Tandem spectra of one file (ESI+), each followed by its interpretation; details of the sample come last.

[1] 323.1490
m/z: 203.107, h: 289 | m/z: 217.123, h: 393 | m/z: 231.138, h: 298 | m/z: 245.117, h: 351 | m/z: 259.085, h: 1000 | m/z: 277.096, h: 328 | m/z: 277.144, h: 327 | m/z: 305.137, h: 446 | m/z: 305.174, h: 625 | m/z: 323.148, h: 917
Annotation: Ion C17H23O6+, likely [M+H]+ of C17H22O6; structure open. This scan alone may not settle the call. Confidence 0.74. RT = 7.1 min.
Annotated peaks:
m/z 203.107 C13H15O2+ (loss of C4H8O4)
m/z 217.123 C14H17O2+ (loss of C3H6O4)
m/z 231.138 C15H19O2+ (loss of C2H4O4)
m/z 245.117 C15H17O3+ (loss of C2H6O3)
m/z 277.144 C16H21O4+ (loss of CH2O2)
m/z 323.148 precursor

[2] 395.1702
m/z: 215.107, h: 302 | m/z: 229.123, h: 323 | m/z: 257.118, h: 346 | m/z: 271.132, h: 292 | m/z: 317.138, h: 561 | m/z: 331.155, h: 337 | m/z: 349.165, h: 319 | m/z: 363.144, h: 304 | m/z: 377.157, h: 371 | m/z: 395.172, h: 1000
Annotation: Ion C20H27O8+, likely [M+H]+ of C20H26O8; structure open. Confidence 0.82. RT = 7.2 min.
Annotated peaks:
m/z 215.107 C14H15O2+ (loss of C6H12O6)
m/z 229.123 C15H17O2+ (loss of C5H10O6)
m/z 257.118 C16H17O3+ (loss of C4H10O5)
m/z 271.132 C17H19O3+ (loss of C3H8O5)
m/z 317.138 C18H21O5+ (loss of C2H6O3)
m/z 331.155 C19H23O5+ (loss of CH2O2 + H2O)
m/z 349.165 C19H25O6+ (loss of CH2O2)
m/z 363.144 C19H23O7+ (loss of CH4O)
m/z 395.172 precursor

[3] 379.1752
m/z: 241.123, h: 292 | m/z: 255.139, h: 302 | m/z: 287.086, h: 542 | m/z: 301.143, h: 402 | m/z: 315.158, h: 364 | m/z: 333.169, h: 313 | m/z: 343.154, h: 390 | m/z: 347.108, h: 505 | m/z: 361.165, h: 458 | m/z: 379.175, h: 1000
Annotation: Ion C20H27O7+, likely [M+H]+ of C20H26O7; structure open. Confidence 0.87. RT = 7.2 min.
Annotated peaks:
m/z 241.123 C16H17O2+ (loss of C4H10O5)
m/z 255.139 C17H19O2+ (loss of C3H8O5)
m/z 301.143 C18H21O4+ (loss of C2H6O3)
m/z 315.158 C19H23O4+ (loss of CH2O2 + H2O)
m/z 333.169 C19H25O5+ (loss of CH2O2)
m/z 343.154 C20H23O5+ (loss of 2 H2O)
m/z 361.165 C20H25O6+ (loss of H2O)
m/z 379.175 precursor

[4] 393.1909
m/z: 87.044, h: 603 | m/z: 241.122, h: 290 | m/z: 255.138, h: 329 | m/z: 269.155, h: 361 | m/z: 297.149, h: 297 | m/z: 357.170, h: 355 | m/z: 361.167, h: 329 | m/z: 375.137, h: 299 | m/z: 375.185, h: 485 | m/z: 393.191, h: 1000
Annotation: Ion C21H29O7+, likely [M+H]+ of C21H28O7; structure open. Confidence 0.85. RT = 7.3 min.
Annotated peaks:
m/z 87.044 C4H7O2+
m/z 241.122 C16H17O2+ (loss of C5H12O5)
m/z 255.138 C17H19O2+ (loss of C4H10O5)
m/z 269.155 C18H21O2+ (loss of C3H8O5)
m/z 297.149 C19H21O3+ (loss of C2H8O4)
m/z 357.170 C21H25O5+ (loss of 2 H2O)
m/z 393.191 precursor

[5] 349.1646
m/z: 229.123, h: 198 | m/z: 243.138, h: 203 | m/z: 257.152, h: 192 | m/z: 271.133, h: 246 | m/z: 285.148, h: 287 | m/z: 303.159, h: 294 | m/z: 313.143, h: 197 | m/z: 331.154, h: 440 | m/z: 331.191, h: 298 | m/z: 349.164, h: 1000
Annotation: Ion C19H25O6+, likely [M+H]+ of C19H24O6; structure open. Confidence 0.85. RT = 7.4 min.
Annotated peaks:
m/z 229.123 C15H17O2+ (loss of C4H8O4)
m/z 243.138 C16H19O2+ (loss of C3H6O4)
m/z 271.133 C17H19O3+ (loss of C2H6O3)
m/z 285.148 C18H21O3+ (loss of CH2O2 + H2O)
m/z 303.159 C18H23O4+ (loss of CH2O2)
m/z 313.143 C19H21O4+ (loss of 2 H2O)
m/z 331.154 C19H23O5+ (loss of H2O)
m/z 349.164 precursor

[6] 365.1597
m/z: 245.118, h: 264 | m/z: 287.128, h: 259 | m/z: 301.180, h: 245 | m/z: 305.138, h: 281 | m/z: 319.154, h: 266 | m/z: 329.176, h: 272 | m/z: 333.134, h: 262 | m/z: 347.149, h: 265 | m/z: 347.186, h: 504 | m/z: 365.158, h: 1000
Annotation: Ion C19H25O7+, likely [M+H]+ of C19H24O7; structure open. Confidence 0.70. RT = 7.5 min.
Annotated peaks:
m/z 245.118 C15H17O3+ (loss of C4H8O4)
m/z 287.128 C17H19O4+ (loss of C2H6O3)
m/z 305.138 C17H21O5+ (loss of C2H4O2)
m/z 319.154 C18H23O5+ (loss of CH2O2)
m/z 333.134 C18H21O6+ (loss of CH4O)
m/z 347.149 C19H23O6+ (loss of H2O)
m/z 365.158 precursor

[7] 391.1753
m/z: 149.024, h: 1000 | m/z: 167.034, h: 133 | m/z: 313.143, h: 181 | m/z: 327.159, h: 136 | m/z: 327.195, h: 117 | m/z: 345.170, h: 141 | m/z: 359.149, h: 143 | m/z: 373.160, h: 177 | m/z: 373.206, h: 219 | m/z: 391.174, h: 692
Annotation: Ion C21H27O7+, likely [M+H]+ of C21H26O7; structure open. Confidence 0.78. RT = 7.5 min.
Annotated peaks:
m/z 149.024 C8H5O3+
m/z 167.034 C8H7O4+
m/z 313.143 C19H21O4+ (loss of C2H6O3)
m/z 327.159 C20H23O4+ (loss of CH2O2 + H2O)
m/z 345.170 C20H25O5+ (loss of CH2O2)
m/z 359.149 C20H23O6+ (loss of CH4O)
m/z 391.174 precursor

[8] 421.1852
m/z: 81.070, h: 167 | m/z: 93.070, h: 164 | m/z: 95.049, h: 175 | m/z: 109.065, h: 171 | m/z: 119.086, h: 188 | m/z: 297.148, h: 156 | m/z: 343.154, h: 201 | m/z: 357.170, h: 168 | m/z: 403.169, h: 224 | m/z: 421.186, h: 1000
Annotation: Tentative composition C22H29O8+. Confidence 0.81. RT = 7.5 min.
Annotated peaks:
m/z 81.070 C6H9+
m/z 93.070 C7H9+
m/z 95.049 C6H7O+
m/z 109.065 C7H9O+
m/z 119.086 C9H11+
m/z 297.148 C19H21O3+ (loss of C3H8O5)
m/z 343.154 C20H23O5+ (loss of C2H6O3)
m/z 357.170 C21H25O5+ (loss of CH2O2 + H2O)
m/z 421.186 precursor

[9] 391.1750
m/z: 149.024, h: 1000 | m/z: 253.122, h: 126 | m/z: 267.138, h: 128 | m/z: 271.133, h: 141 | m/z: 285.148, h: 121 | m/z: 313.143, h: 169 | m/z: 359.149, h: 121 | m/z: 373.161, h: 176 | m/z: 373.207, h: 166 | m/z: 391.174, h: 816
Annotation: Ion C21H27O7+, likely [M+H]+ of C21H26O7; structure open. Confidence 0.76. RT = 7.6 min.
Annotated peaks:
m/z 149.024 C8H5O3+
m/z 253.122 C17H17O2+ (loss of C4H10O5)
m/z 267.138 C18H19O2+ (loss of C3H8O5)
m/z 271.133 C17H19O3+ (loss of C4H8O4)
m/z 313.143 C19H21O4+ (loss of C2H6O3)
m/z 359.149 C20H23O6+ (loss of CH4O)
m/z 391.174 precursor

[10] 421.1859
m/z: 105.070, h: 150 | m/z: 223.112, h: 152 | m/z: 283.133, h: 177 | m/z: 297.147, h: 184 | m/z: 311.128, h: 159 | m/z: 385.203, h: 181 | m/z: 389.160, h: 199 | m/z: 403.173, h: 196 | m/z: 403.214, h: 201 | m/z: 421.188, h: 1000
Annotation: Tentative composition C22H29O8+. Confidence 0.85. RT = 7.6 min.
Annotated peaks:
m/z 105.070 C8H9+
m/z 223.112 C16H15O+ (loss of C6H14O7)
m/z 283.133 C18H19O3+ (loss of C4H10O5)
m/z 311.128 C19H19O4+ (loss of C3H10O4)
m/z 389.160 C21H25O7+ (loss of CH4O)
m/z 421.188 precursor

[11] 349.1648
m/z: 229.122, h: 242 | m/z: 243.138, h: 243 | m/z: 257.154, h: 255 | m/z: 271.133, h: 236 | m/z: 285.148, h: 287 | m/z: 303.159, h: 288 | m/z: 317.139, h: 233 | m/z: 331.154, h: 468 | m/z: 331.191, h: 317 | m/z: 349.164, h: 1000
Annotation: Ion C19H25O6+, likely [M+H]+ of C19H24O6; structure open. Confidence 0.86. RT = 7.7 min.
Annotated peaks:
m/z 229.122 C15H17O2+ (loss of C4H8O4)
m/z 243.138 C16H19O2+ (loss of C3H6O4)
m/z 257.154 C17H21O2+ (loss of C2H4O4)
m/z 271.133 C17H19O3+ (loss of C2H6O3)
m/z 285.148 C18H21O3+ (loss of CH2O2 + H2O)
m/z 303.159 C18H23O4+ (loss of CH2O2)
m/z 317.139 C18H21O5+ (loss of CH4O)
m/z 331.154 C19H23O5+ (loss of H2O)
m/z 349.164 precursor

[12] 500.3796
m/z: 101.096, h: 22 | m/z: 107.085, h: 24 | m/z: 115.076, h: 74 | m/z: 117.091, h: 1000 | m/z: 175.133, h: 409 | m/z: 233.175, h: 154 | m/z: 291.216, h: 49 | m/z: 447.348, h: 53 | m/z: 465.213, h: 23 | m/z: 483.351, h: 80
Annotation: Likely PPG (8), CC(O)COC(C)COC(C)COC(C)COC(C)COC(C)COC(C)COC(C)CO (C24H50O9, [M+NH4]+). Class: Organooxygen compounds. Confidence 0.75. RT = 7.7 min.
Possible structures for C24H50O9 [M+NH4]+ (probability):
PPG (8), CC(O)COC(C)COC(C)COC(C)COC(C)COC(C)COC(C)COC(C)CO: 75%
OCCCOCCCOCCCOCCCOCCCOCCCOCCCOCCCO: 5%
CC(O)COC(C)COC(C)COC(C)COCC(C)OCC(C)OCC(C)OCC(C)O: 4%
none of these: 16%
Annotated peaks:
m/z 115.076 C6H11O2+
m/z 117.091 C6H13O2+
m/z 175.133 C9H19O3+
m/z 233.175 C12H25O4+

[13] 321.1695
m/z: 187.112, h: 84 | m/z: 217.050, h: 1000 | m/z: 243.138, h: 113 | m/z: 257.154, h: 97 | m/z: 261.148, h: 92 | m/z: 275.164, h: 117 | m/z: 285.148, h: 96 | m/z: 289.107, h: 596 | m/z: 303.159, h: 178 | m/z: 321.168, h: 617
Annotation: Ion C18H25O5+, likely [M+H]+ of C18H24O5; structure open. Much of the strong signal is not assigned to this ion. RT = 7.7 min

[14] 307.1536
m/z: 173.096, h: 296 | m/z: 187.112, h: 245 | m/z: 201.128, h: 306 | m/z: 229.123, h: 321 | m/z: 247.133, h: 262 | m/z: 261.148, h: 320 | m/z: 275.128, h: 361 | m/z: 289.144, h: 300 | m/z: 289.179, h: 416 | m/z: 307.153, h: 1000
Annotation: The ion is C17H23O5+. Confidence 0.98. RT = 7.7 min.
Annotated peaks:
m/z 173.096 C12H13O+ (loss of C5H10O4)
m/z 187.112 C13H15O+ (loss of C4H8O4)
m/z 201.128 C14H17O+ (loss of C3H6O4)
m/z 229.123 C15H17O2+ (loss of C2H6O3)
m/z 247.133 C15H19O3+ (loss of C2H4O2)
m/z 261.148 C16H21O3+ (loss of CH2O2)
m/z 275.128 C16H19O4+ (loss of CH4O)
m/z 289.144 C17H21O4+ (loss of H2O)
m/z 307.153 precursor

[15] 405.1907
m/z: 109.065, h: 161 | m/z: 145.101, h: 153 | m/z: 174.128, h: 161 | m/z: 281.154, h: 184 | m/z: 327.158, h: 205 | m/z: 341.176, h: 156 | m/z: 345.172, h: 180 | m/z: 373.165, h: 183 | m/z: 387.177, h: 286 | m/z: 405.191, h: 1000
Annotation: Ion C22H29O7+, likely [M+H]+ of C22H28O7; structure open. Class: Prenol lipids. Confidence 0.83. RT = 7.7 min.
Annotated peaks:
m/z 109.065 C7H9O+
m/z 145.101 C11H13+
m/z 281.154 C19H21O2+ (loss of C3H8O5)
m/z 327.158 C20H23O4+ (loss of C2H6O3)
m/z 341.176 C21H25O4+ (loss of CH2O2 + H2O)
m/z 345.172 C20H25O5+ (loss of C2H4O2)
m/z 373.165 C21H25O6+ (loss of CH4O)
m/z 405.191 precursor

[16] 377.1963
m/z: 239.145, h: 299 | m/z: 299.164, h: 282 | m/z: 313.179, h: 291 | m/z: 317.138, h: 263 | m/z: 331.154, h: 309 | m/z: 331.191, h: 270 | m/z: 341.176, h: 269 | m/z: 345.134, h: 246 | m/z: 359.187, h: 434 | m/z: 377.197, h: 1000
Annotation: Ion C21H29O6+, likely [M+H]+ of C21H28O6; structure open. Confidence 0.88. RT = 7.8 min.
Annotated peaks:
m/z 299.164 C19H23O3+ (loss of C2H6O3)
m/z 313.179 C20H25O3+ (loss of CH2O2 + H2O)
m/z 317.138 C18H21O5+ (loss of C3H8O)
m/z 331.154 C19H23O5+ (loss of C2H6O)
m/z 331.191 C20H27O4+ (loss of CH2O2)
m/z 341.176 C21H25O4+ (loss of 2 H2O)
m/z 359.187 C21H27O5+ (loss of H2O)
m/z 377.197 precursor

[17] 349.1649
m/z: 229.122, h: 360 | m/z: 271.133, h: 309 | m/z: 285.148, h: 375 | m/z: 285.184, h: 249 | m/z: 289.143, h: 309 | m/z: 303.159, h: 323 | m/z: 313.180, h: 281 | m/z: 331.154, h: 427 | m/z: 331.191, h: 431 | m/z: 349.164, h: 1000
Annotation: The ion is C19H25O6+. Confidence 1.00. RT = 7.8 min.
Annotated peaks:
m/z 229.122 C15H17O2+ (loss of C4H8O4)
m/z 271.133 C17H19O3+ (loss of C2H6O3)
m/z 285.148 C18H21O3+ (loss of CH2O2 + H2O)
m/z 289.143 C17H21O4+ (loss of C2H4O2)
m/z 303.159 C18H23O4+ (loss of CH2O2)
m/z 331.154 C19H23O5+ (loss of H2O)
m/z 349.164 precursor

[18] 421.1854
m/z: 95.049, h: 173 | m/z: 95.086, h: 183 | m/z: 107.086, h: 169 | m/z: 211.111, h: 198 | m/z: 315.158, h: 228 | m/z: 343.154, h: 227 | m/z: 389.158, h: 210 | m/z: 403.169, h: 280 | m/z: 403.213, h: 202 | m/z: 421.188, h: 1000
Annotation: Tentative composition C22H29O8+. Confidence 0.57. RT = 7.8 min.
Annotated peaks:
m/z 95.049 C6H7O+
m/z 95.086 C7H11+
m/z 107.086 C8H11+
m/z 211.111 C15H15O+
m/z 315.158 C19H23O4+ (loss of C3H6O4)
m/z 343.154 C20H23O5+ (loss of C2H6O3)
m/z 421.188 precursor

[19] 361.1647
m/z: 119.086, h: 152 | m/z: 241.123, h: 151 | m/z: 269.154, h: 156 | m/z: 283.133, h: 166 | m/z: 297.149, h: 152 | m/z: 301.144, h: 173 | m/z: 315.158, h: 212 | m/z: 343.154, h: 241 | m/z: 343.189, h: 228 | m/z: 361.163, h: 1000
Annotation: Ion C20H25O6+, likely [M+H]+ of C20H24O6; structure open. Confidence 0.74. RT = 7.8 min.
Annotated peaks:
m/z 119.086 C9H11+
m/z 241.123 C16H17O2+ (loss of C4H8O4)
m/z 269.154 C18H21O2+ (loss of C2H4O4)
m/z 283.133 C18H19O3+ (loss of C2H6O3)
m/z 297.149 C19H21O3+ (loss of CH2O2 + H2O)
m/z 301.144 C18H21O4+ (loss of C2H4O2)
m/z 343.154 C20H23O5+ (loss of H2O)
m/z 361.163 precursor

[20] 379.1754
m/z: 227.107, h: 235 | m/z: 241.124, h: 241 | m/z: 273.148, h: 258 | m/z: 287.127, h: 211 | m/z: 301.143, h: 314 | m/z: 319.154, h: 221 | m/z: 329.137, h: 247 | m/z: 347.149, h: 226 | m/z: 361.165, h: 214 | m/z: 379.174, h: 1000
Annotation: Ion C20H27O7+, likely [M+H]+ of C20H26O7; structure open. Confidence 0.83. RT = 7.9 min.
Annotated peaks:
m/z 227.107 C15H15O2+ (loss of C5H12O5)
m/z 273.148 C17H21O3+ (loss of C3H6O4)
m/z 287.127 C17H19O4+ (loss of C3H8O3)
m/z 301.143 C18H21O4+ (loss of C2H6O3)
m/z 319.154 C18H23O5+ (loss of C2H4O2)
m/z 347.149 C19H23O6+ (loss of CH4O)
m/z 361.165 C20H25O6+ (loss of H2O)
m/z 379.174 precursor

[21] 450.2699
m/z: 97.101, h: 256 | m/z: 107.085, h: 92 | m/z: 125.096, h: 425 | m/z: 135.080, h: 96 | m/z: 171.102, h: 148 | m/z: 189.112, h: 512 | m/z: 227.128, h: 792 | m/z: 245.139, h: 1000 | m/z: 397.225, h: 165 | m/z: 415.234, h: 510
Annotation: Tentative composition C21H40NO9+. RT = 7.9 min.
Annotated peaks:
m/z 97.101 C7H13+
m/z 107.085 C8H11+
m/z 125.096 C8H13O+
m/z 135.080 C9H11O+
m/z 171.102 C9H15O3+
m/z 189.112 C9H17O4+
m/z 227.128 C12H19O4+
m/z 245.139 C12H21O5+
m/z 415.234 C21H35O8+ (loss of H2O + NH3)

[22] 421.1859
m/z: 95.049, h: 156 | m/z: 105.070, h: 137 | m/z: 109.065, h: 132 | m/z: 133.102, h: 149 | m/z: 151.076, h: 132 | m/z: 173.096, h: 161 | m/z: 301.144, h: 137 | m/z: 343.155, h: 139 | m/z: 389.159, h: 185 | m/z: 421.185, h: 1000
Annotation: Tentative composition C22H29O8+. Confidence 0.89. RT = 8.0 min.
Annotated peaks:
m/z 95.049 C6H7O+
m/z 105.070 C8H9+
m/z 109.065 C7H9O+
m/z 133.102 C10H13+
m/z 151.076 C9H11O2+
m/z 173.096 C12H13O+
m/z 301.144 C18H21O4+ (loss of C4H8O4)
m/z 343.155 C20H23O5+ (loss of C2H6O3)
m/z 389.159 C21H25O7+ (loss of CH4O)
m/z 421.185 precursor

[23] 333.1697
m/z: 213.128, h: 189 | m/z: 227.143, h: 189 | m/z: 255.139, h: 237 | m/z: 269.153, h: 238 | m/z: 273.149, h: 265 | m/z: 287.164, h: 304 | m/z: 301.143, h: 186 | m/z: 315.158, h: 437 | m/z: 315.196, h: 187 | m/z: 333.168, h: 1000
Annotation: The ion is C19H25O5+. Confidence 0.99. RT = 8.0 min.
Annotated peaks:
m/z 213.128 C15H17O+ (loss of C4H8O4)
m/z 227.143 C16H19O+ (loss of C3H6O4)
m/z 255.139 C17H19O2+ (loss of C2H6O3)
m/z 269.153 C18H21O2+ (loss of CH2O2 + H2O)
m/z 273.149 C17H21O3+ (loss of C2H4O2)
m/z 287.164 C18H23O3+ (loss of CH2O2)
m/z 301.143 C18H21O4+ (loss of CH4O)
m/z 333.168 precursor

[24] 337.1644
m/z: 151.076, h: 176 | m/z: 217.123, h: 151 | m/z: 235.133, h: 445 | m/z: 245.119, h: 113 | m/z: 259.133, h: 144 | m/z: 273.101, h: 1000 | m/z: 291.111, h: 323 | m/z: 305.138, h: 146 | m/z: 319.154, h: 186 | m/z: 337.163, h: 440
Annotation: The ion is C18H25O6+. Confidence 0.97. RT = 8.0 min.
Annotated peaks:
m/z 151.076 C9H11O2+ (loss of C9H14O4)
m/z 217.123 C14H17O2+ (loss of C4H8O4)
m/z 235.133 C14H19O3+ (loss of C4H6O3)
m/z 245.119 C15H17O3+ (loss of C3H8O3)
m/z 259.133 C16H19O3+ (loss of C2H6O3)
m/z 305.138 C17H21O5+ (loss of CH4O)
m/z 319.154 C18H23O5+ (loss of H2O)
m/z 337.163 precursor

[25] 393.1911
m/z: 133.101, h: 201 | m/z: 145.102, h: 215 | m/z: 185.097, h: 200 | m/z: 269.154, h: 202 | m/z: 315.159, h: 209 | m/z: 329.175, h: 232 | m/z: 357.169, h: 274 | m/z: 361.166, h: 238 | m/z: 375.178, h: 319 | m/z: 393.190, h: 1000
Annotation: Ion C21H29O7+, likely [M+H]+ of C21H28O7; structure open. Confidence 0.83. RT = 8.1 min.
Possible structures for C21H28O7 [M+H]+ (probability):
COC1=C(C)C2CC(=O)OC3C(O)C4C(C)CC(O)C(=O)C4(C)C(C1=O)C23C: 16%
Nothospondin, COC1=C(C)C2CC(=O)OC3CC4C(C)C(O)C(O)C(=O)C4(C)C(C1=O)C32C: 7%
none of these: 77%
Annotated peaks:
m/z 133.101 C10H13+
m/z 145.102 C11H13+
m/z 185.097 C13H13O+
m/z 269.154 C18H21O2+ (loss of C3H8O5)
m/z 315.159 C19H23O4+ (loss of C2H6O3)
m/z 329.175 C20H25O4+ (loss of CH2O2 + H2O)
m/z 357.169 C21H25O5+ (loss of 2 H2O)
m/z 361.166 C20H25O6+ (loss of CH4O)
m/z 393.190 precursor

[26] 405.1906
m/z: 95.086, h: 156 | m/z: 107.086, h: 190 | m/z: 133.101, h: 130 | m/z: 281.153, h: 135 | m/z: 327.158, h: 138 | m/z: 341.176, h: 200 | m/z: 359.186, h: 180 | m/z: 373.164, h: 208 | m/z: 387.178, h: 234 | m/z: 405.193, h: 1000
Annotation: Ion C22H29O7+, likely [M+H]+ of C22H28O7; structure open. Confidence 0.83. RT = 8.1 min.
Annotated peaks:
m/z 95.086 C7H11+
m/z 107.086 C8H11+
m/z 133.101 C10H13+
m/z 281.153 C19H21O2+ (loss of C3H8O5)
m/z 341.176 C21H25O4+ (loss of CH2O2 + H2O)
m/z 359.186 C21H27O5+ (loss of CH2O2)
m/z 373.164 C21H25O6+ (loss of CH4O)
m/z 405.193 precursor

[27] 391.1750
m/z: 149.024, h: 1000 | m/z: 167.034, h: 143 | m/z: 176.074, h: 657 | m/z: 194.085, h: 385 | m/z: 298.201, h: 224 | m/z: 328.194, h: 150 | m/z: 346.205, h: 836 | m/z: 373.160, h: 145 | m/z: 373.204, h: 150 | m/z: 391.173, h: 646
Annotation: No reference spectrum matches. Formula: undetermined. RT = 8.1 min

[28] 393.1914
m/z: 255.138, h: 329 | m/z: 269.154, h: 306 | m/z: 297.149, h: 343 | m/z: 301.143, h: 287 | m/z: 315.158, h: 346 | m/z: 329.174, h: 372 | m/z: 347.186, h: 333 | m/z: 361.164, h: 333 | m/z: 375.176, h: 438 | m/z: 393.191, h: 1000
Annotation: Ion C21H29O7+, likely [M+H]+ of C21H28O7; structure open. Confidence 0.73. RT = 8.2 min.
Annotated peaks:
m/z 255.138 C17H19O2+ (loss of C4H10O5)
m/z 269.154 C18H21O2+ (loss of C3H8O5)
m/z 297.149 C19H21O3+ (loss of C2H8O4)
m/z 301.143 C18H21O4+ (loss of C3H8O3)
m/z 315.158 C19H23O4+ (loss of C2H6O3)
m/z 329.174 C20H25O4+ (loss of CH2O2 + H2O)
m/z 347.186 C20H27O5+ (loss of CH2O2)
m/z 361.164 C20H25O6+ (loss of CH4O)
m/z 393.191 precursor

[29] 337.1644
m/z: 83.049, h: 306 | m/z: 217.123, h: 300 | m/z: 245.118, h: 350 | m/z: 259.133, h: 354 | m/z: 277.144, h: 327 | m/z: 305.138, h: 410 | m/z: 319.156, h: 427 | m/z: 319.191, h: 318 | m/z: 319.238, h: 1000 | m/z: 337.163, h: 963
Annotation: The ion is C18H25O6+. Confidence 0.97. RT = 8.2 min.
Annotated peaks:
m/z 83.049 C5H7O+
m/z 217.123 C14H17O2+ (loss of C4H8O4)
m/z 245.118 C15H17O3+ (loss of C3H8O3)
m/z 259.133 C16H19O3+ (loss of C2H6O3)
m/z 277.144 C16H21O4+ (loss of C2H4O2)
m/z 305.138 C17H21O5+ (loss of CH4O)
m/z 319.156 C18H23O5+ (loss of H2O)
m/z 337.163 precursor

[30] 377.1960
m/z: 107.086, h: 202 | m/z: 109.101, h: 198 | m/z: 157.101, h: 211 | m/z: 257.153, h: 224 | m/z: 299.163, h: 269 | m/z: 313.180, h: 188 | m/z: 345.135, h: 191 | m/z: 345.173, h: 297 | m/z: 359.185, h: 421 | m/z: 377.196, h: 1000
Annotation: Ion C21H29O6+, likely [M+H]+ of C21H28O6; structure open. Class: Prenol lipids. Confidence 0.83. RT = 8.3 min.
Possible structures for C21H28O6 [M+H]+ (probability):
picrasin B, COC1=C(C)C2CC(=O)OC3CC4C(C)CC(O)C(=O)C4(C)C(C1=O)C32C: 24%
12alpha-Hydroxy-13,18-dehydroparain, C=C1C(O)C(O)C2C3(C)C(=O)C(OC)=CC(C)C3CC3OC(=O)CC1C32C: 7%
none of these: 69%
Annotated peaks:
m/z 107.086 C8H11+
m/z 109.101 C8H13+
m/z 157.101 C12H13+
m/z 257.153 C17H21O2+ (loss of C4H8O4)
m/z 313.180 C20H25O3+ (loss of CH2O2 + H2O)
m/z 359.185 C21H27O5+ (loss of H2O)
m/z 377.196 precursor

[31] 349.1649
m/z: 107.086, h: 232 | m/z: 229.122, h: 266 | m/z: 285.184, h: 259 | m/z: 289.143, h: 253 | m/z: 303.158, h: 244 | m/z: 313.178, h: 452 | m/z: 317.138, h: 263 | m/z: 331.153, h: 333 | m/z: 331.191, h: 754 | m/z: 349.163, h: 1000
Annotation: The ion is C19H25O6+. Confidence 1.00. RT = 8.4 min.
Annotated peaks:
m/z 107.086 C8H11+
m/z 229.122 C15H17O2+ (loss of C4H8O4)
m/z 289.143 C17H21O4+ (loss of C2H4O2)
m/z 317.138 C18H21O5+ (loss of CH4O)
m/z 331.153 C19H23O5+ (loss of H2O)
m/z 349.163 precursor

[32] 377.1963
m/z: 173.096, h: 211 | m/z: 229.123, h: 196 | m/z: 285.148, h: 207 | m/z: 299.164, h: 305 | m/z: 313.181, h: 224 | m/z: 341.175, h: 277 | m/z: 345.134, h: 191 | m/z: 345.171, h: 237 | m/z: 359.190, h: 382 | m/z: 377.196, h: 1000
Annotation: Ion C21H29O6+, likely [M+H]+ of C21H28O6; structure open. Class: Prenol lipids. Confidence 0.91. RT = 8.5 min.
Possible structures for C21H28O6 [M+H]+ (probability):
12alpha-Hydroxy-13,18-dehydroparain, C=C1C(O)C(O)C2C3(C)C(=O)C(OC)=CC(C)C3CC3OC(=O)CC1C32C: 16%
picrasin B, COC1=C(C)C2CC(=O)OC3CC4C(C)CC(O)C(=O)C4(C)C(C1=O)C32C: 16%
none of these: 68%
Annotated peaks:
m/z 173.096 C12H13O+
m/z 229.123 C15H17O2+ (loss of C6H12O4)
m/z 285.148 C18H21O3+ (loss of C3H8O3)
m/z 299.164 C19H23O3+ (loss of C2H6O3)
m/z 313.181 C20H25O3+ (loss of CH2O2 + H2O)
m/z 341.175 C21H25O4+ (loss of 2 H2O)
m/z 345.171 C20H25O5+ (loss of CH4O)
m/z 377.196 precursor

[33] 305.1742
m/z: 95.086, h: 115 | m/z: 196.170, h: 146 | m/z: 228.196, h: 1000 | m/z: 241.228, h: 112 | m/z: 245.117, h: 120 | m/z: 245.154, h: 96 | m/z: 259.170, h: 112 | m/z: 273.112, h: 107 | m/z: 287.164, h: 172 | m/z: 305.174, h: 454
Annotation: The ion is C18H25O4+. Much of the strong signal is not assigned to this ion. RT = 8.6 min

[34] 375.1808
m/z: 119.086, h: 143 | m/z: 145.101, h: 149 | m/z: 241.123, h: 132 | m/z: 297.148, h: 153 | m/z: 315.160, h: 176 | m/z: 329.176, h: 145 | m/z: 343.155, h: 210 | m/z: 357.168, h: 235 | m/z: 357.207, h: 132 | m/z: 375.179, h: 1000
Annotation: The ion is C21H27O6+. Confidence 0.99. RT = 8.6 min.
Annotated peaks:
m/z 119.086 C9H11+
m/z 145.101 C11H13+
m/z 241.123 C16H17O2+ (loss of C5H10O4)
m/z 297.148 C19H21O3+ (loss of C2H6O3)
m/z 315.160 C19H23O4+ (loss of C2H4O2)
m/z 329.176 C20H25O4+ (loss of CH2O2)
m/z 343.155 C20H23O5+ (loss of CH4O)
m/z 375.179 precursor

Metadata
Source given for the study: environmental samples
Acquired on: Q-Exactive
Preparation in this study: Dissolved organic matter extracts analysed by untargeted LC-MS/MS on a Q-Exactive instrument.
Run details: method: Q-Exactive LC-MS/MS; material: seawater dissolved organic matter extract
Study: DOM Scripps Pier - 02162016
Accession: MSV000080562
